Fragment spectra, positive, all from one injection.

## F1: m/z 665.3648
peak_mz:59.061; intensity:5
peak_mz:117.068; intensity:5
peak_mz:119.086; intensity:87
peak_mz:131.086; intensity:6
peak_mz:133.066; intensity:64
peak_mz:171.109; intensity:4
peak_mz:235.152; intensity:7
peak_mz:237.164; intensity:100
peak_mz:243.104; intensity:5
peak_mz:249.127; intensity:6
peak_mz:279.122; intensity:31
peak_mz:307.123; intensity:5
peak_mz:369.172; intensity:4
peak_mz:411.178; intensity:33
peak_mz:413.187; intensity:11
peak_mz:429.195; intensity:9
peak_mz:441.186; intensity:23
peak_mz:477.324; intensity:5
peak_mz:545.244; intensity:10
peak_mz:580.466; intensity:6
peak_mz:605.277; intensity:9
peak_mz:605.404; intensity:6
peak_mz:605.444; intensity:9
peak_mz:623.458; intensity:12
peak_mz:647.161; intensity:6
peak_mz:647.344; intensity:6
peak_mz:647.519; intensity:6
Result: By mass alone: 131.086 C10H11+, 119.086 C9H11+, 59.061 C2H7N2+. tR 254 s.

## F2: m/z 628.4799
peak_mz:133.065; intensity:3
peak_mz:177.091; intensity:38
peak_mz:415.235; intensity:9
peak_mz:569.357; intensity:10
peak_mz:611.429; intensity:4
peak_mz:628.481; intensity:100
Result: Formula candidates: C35H66NO8+ (score 0.44, explains 63%). tR 261 s.

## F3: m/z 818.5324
peak_mz:184.073; intensity:22
peak_mz:635.466; intensity:25
peak_mz:759.457; intensity:38; id:C41H69NaO9P+ (loss of C3H9N)
peak_mz:800.583; intensity:27
peak_mz:818.536; intensity:100; id:C44H78NNaO9P+ precursor
Result: Tentatively the lipid PC 36:5;O (C44H78NO9P, [M+Na]+). This ion alone may not settle the call. tR 262 s.

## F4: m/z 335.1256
peak_mz:83.049; intensity:1; id:C5H7O+
peak_mz:149.022; intensity:4; id:C6H6NaO3+
peak_mz:214.951; intensity:2
peak_mz:257.000; intensity:2
peak_mz:335.127; intensity:100; id:C19H20NaO4+ precursor
Result: Likely Benzyl butyl phthalate, CCCCOC(=O)c1ccccc1C(=O)OCc1ccccc1 or a close isomer (C19H20O4, [M+Na]+). This ion alone may not settle the call. tR 266 s.

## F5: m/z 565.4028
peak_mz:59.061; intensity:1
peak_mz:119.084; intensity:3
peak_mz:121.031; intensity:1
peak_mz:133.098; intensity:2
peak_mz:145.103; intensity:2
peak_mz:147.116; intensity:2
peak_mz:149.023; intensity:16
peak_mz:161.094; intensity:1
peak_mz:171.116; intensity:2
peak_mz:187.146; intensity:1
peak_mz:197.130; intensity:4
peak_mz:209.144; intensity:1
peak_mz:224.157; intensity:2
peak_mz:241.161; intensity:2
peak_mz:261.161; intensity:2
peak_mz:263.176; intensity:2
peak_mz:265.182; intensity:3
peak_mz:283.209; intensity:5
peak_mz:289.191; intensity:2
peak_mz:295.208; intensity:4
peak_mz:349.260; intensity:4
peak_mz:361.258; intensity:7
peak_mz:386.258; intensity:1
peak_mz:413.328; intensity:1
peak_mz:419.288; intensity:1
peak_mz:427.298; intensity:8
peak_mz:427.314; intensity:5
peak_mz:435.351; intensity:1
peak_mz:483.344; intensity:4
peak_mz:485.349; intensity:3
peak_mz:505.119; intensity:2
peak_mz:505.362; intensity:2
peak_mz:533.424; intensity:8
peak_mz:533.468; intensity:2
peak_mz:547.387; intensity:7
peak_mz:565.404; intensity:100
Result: By mass alone: 171.116 C13H15+, 59.061 C2H7N2+. tR 266 s.

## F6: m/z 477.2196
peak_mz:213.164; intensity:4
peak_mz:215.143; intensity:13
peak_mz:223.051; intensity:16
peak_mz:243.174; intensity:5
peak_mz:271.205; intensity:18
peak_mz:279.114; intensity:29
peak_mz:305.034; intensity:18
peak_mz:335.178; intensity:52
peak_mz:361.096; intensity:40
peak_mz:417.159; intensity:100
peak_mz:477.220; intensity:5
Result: Formula candidates: C31H29N2O3+ (score 0.10, explains 92%). tR 279 s.

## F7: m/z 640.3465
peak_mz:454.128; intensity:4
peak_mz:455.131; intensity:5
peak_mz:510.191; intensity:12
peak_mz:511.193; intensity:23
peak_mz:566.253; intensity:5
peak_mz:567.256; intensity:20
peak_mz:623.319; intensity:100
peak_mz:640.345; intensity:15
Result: Neutral losses: NH3 to 623.319. tR 289 s.

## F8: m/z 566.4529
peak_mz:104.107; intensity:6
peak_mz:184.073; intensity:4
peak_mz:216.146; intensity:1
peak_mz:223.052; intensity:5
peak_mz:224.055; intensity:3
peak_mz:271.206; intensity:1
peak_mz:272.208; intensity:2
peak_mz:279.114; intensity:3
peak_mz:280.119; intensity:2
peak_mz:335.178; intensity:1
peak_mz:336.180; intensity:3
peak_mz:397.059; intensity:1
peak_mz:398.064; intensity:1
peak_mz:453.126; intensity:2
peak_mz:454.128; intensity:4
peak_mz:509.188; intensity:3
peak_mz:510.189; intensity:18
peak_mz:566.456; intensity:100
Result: Best ion formula, uncertain: C30H65NO6P+. tR 292 s.

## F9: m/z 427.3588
peak_mz:95.089; intensity:2
peak_mz:105.028; intensity:2
peak_mz:109.100; intensity:2
peak_mz:129.055; intensity:2
peak_mz:135.078; intensity:2
peak_mz:137.097; intensity:4; id:C9H13O+
peak_mz:149.134; intensity:2
peak_mz:163.111; intensity:3; id:C11H15O+
peak_mz:165.091; intensity:32; id:C10H13O2+
peak_mz:177.093; intensity:5
peak_mz:177.126; intensity:2; id:C12H17O+
peak_mz:184.076; intensity:2
peak_mz:185.117; intensity:3
peak_mz:191.107; intensity:2; id:C12H15O2+
peak_mz:201.132; intensity:1
peak_mz:203.105; intensity:4
peak_mz:203.140; intensity:2
peak_mz:205.121; intensity:6; id:C13H17O2+
peak_mz:219.142; intensity:4
peak_mz:227.146; intensity:2
peak_mz:231.138; intensity:1; id:C15H19O2+
peak_mz:239.185; intensity:3
peak_mz:261.190; intensity:2
peak_mz:289.290; intensity:2; id:C21H37+
peak_mz:301.146; intensity:2
peak_mz:344.982; intensity:3
peak_mz:345.284; intensity:5
peak_mz:385.347; intensity:5; id:C27H45O+ (loss of C2H2O)
peak_mz:386.366; intensity:2
peak_mz:399.363; intensity:10; id:C28H47O+ (loss of CO)
peak_mz:409.311; intensity:2
peak_mz:409.338; intensity:2
peak_mz:409.354; intensity:2
peak_mz:410.334; intensity:7
peak_mz:410.411; intensity:3
peak_mz:427.358; intensity:100; id:C29H47O2+ precursor
Result: C29H47O2+; most likely C29H46O2 as [M+H]+. No structure assigned. tR 298 s.
Candidates for C29H46O2 [M+H]+, with the chance of each: CC(C)=CCCC(C)=CCCC(C)CCCC1(C)CCc2c(C)c(O)c(C)c(C)c2O1 (23%) | Cc1c(C)c2c(c(C)c1O)CCC(C)(CCCC(C)CC=CC(C)C=CCC(C)C)O2 (23%) | C=CC(C(C)CCC=C(C)CCCC(C)C)C1(C)CCc2c(C)c(O)c(C)c(C)c2O1 (5%) | something else (49%)

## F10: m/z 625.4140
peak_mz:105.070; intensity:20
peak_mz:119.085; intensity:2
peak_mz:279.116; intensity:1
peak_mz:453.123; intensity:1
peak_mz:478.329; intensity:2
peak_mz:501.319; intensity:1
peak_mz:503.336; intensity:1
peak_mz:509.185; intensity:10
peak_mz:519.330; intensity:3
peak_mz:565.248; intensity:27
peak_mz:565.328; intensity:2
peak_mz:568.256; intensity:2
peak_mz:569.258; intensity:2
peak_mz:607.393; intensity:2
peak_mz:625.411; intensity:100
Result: By mass alone: 119.085 C9H11+, 105.070 C8H9+. tR 299 s.

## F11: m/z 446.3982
peak_mz:139.076; intensity:9; id:C8H11O2+
peak_mz:164.106; intensity:5
peak_mz:165.091; intensity:5; id:C10H13O2+
peak_mz:289.288; intensity:4; id:C21H37+
peak_mz:290.292; intensity:6
peak_mz:308.305; intensity:10
peak_mz:418.380; intensity:5
peak_mz:428.390; intensity:100; id:C29H50NO+ (loss of H2O)
peak_mz:446.401; intensity:27; id:C29H52NO2+ precursor
Result: Best ion formula, uncertain: C29H52NO2+. A better scan would help confirm this. tR 307 s.

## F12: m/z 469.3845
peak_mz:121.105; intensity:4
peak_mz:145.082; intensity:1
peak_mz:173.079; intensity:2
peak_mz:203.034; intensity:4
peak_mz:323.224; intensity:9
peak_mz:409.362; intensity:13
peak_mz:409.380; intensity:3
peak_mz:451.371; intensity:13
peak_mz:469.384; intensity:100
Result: Neutral losses: H2O to 451.371, C2H4O2 to 409.362. tR 307 s.

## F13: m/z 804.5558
peak_mz:184.073; intensity:5
peak_mz:414.272; intensity:1; id:C20H42NNaO4P+
peak_mz:621.491; intensity:11; id:C41H65O4+
peak_mz:745.482; intensity:23; id:C41H71NaO8P+ (loss of C3H9N)
peak_mz:786.596; intensity:12
peak_mz:804.556; intensity:100; id:C44H80NNaO8P+ precursor
Result: Best ion formula, uncertain: C44H80NNaO8P+. tR 307 s.

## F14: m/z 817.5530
peak_mz:184.073; intensity:3
peak_mz:217.159; intensity:13; id:C15H21O+
peak_mz:219.174; intensity:77; id:C15H23O+
peak_mz:260.164; intensity:6; id:C16H22NO2+
peak_mz:346.176; intensity:16; id:C18H24N3O4+
peak_mz:540.477; intensity:27; id:C36H62NO2+
peak_mz:564.344; intensity:50; id:C33H46N3O5+
peak_mz:632.334; intensity:18; id:C36H46N3O7+
peak_mz:664.470; intensity:14
peak_mz:688.397; intensity:25; id:C40H54N3O7+
peak_mz:723.543; intensity:3
peak_mz:744.460; intensity:15; id:C44H62N3O7+ (loss of C4H11N)
peak_mz:757.481; intensity:4; id:C46H65N2O7+ (loss of C2H8N2)
peak_mz:782.511; intensity:20; id:C48H68N3O6+ (loss of H2O + NH3)
peak_mz:817.551; intensity:100; id:C48H73N4O7+ precursor
Result: C48H73N4O7+; most likely C48H69N3O7 as [M+NH4]+. No structure assigned. tR 320 s.
Candidates for C48H69N3O7 [M+NH4]+, with the chance of each: CC(C)(C)c1cc(Cn2c(=O)n(Cc3cc(C(C)(C)C)c(O)c(C(C)(C)C)c3)c(=O)n(C(O)c3cc(C(C)(C)C)c(O)c(C(C)(C)C)c3)c2=O)cc(C(C)(C)C)c1O (in silico) (12%) | CC(C)(C)c1cc(Cn2c(=O)n(Cc3cc(C(C)(C)C)c(O)c(C(C)(C)C)c3)c(=O)n(Cc3cc(C(C)(C)C)c(O)c(C(C)(C)CO)c3)c2=O)cc(C(C)(C)C)c1O (in silico) (4%) | something else (84%)

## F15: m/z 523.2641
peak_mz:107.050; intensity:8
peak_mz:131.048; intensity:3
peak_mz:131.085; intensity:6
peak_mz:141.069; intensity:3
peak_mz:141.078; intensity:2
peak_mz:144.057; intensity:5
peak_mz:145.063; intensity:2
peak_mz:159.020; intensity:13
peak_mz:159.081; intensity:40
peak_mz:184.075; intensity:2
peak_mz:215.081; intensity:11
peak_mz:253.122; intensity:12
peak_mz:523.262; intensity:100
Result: By mass alone: 131.085 C10H11+, 107.050 C7H7O+. tR 321 s.

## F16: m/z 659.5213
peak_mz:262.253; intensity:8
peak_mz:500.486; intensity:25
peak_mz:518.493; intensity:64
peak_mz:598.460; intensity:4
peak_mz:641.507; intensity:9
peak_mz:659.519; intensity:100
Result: Formula candidates: C43H67N2O3+ (score 0.16, explains 82%). Neutral losses: H2O to 641.507. tR 327 s.

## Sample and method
Study design: Pregnant sheep were exposed to three doses of bisphenol A (BPA) during gestation, and plasma lipid profiles were compared with untreated controls. The aim is to test whether gestational BPA exposure alters circulating free fatty acids and causes dyslipidemia.
Run type: pooled QC
Dataset: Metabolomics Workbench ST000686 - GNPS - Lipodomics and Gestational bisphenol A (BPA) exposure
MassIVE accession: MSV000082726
